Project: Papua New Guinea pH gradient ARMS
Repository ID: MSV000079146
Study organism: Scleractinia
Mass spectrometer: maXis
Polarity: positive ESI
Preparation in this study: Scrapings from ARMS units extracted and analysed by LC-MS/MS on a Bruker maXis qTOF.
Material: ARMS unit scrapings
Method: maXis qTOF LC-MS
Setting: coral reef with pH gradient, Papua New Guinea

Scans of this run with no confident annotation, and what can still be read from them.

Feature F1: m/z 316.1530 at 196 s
strong (>30%): 120.0564 165.0858 190.0858 [C11H12NO2+]
medium (5-30%): 107.0482 [C7H7O+] 110.0723 120.1017 [C5H14NO2+] 146.0592 [C9H8NO+] 147.0655 [C6H11O4+] 149.0571 150.0687 151.0751 [C9H11O2+] 157.1054 159.0772 160.1130 [C11H14N+] 161.0815 [C7H13O4+] 161.1269 197.0966 [C14H13O+] 254.0932
Best ion formula, uncertain: C18H22NO4+.

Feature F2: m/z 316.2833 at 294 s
strong (>30%): 252.2691 [C17H34N+ (CH2O2 + H2O lost)] 253.2680
medium (5-30%): 87.0734 95.0851 [C7H11+] 107.0531 109.1017 [C8H13+] 110.1055 129.0678 131.0901 142.1605 [C9H20N+] 145.1013 [C11H13+] 156.1715 184.1217 215.0891 227.0364 254.2724 298.2885 304.1821
Best ion formula, uncertain: C18H38NO3+.

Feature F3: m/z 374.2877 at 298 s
strong (>30%): 264.2698 [C18H34N+] 310.2731 [C19H36NO2+ (CH2O2 + H2O lost)]
medium (5-30%): 109.1021 [C8H13+] 134.0691 148.1134 [C10H14N+] 149.9501 203.1782 [C15H23+] 215.1155 226.1378 233.0644 259.9066 308.2927 311.2782 312.2820 330.1340 336.0764 339.9732 372.2366
Best ion formula, uncertain: C20H40NO5+. This scan alone may not settle the call.

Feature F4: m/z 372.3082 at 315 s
strong (>30%): 326.3050 [C20H40NO2+ (CH2O2 lost)] 327.3064
medium (5-30%): 93.0691 [C7H9+] 97.0347 133.0685 170.0746 188.1156 249.1656 251.2021 273.0270 292.2935 296.2880 308.2935 [C20H38NO+ (CH2O2 + H2O lost)] 310.3094 [C20H40NO+ (CH2O3 lost)] 326.9595 328.3113 333.0367 354.3125
Best ion formula, uncertain: C21H42NO4+.

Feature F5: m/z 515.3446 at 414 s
strong (>30%): 402.2605 515.3448 [precursor]
medium (5-30%): 107.0530 124.0352 [C4H7NNaO2+] 217.1018 221.1762 265.2467 [C16H34NaO+] 327.1645 [C17H24N2NaO3+] 385.2534 388.2487 403.0440 403.2615 404.2712 [C22H39NNaO4+] 415.2925 417.1453 438.8539 495.3859 513.3519
Best ion formula, uncertain: C28H48N2NaO5+. This scan alone may not settle the call.
Possible structures for C28H48N2O5 [M+Na]+ (probability): Kanamienamide, CCC(=CC(=O)N(C)C=CCCCC1CCC(C)CC(C)C(=O)N(C)C(CC(C)C)C(=O)O1)OC, p=30%; other, p=70%

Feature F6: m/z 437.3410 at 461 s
strong (>30%): 107.0878 109.1010 [C8H13+] 119.0849 [C9H11+] 121.1010 [C9H13+] 133.1013 [C10H13+] 135.1201 145.0982 151.1130 [C10H15O+] 159.1160 [C12H15+] 175.1442 177.1270 [C12H17O+] 187.1480 [C14H19+] 191.1401 199.1497 [C15H19+] 200.1558 245.1863 [C17H25O+] 283.2018 [C20H27O+] 419.3325 [C30H43O+ (H2O lost)]
Best ion formula, uncertain: C30H45O2+. This scan alone may not settle the call.

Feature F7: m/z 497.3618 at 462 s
strong (>30%): 107.0857 [C8H11+] 109.1014 [C8H13+] 121.1007 [C9H13+] 133.1017 [C10H13+] 147.1154 [C11H15+] 151.1099 [C10H15O+] 159.1139 161.1300 163.1100 [C11H15O+] 165.1271 [C11H17O+] 177.1268 [C12H17O+] 191.1411 [C13H19O+] 200.1596 245.1900 [C17H25O+] 271.2069 [C19H27O+] 283.2051 [C20H27O+] 285.2249 297.2211 [C21H29O+]
Best ion formula, uncertain: C32H49O4+.

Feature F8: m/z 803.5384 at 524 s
strong (>30%): 413.2659 414.2710
medium (5-30%): 139.0371 153.0535 242.9240 297.2184 377.2338 [C22H33O5+] 415.2707 444.2243 601.2250 602.3187
weak (<5%): 107.9756 120.9869 181.0444 [C7H10NaO4+] 200.9457 284.1951 365.8410 481.3618
Best ion formula, uncertain: C48H76NaO8+.
